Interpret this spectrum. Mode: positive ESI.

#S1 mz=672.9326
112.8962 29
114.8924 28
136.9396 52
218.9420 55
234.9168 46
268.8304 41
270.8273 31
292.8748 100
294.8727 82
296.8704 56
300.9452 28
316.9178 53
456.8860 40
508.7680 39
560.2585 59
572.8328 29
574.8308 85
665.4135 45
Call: Reads as inorganic or metal-containing ion. (p = 0.65). Observed at 0.4 min.

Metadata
Sample origin: Mus musculus
Material: plasma
Treatment: maternal control diet, no BPA
Time: 10 months
Dataset: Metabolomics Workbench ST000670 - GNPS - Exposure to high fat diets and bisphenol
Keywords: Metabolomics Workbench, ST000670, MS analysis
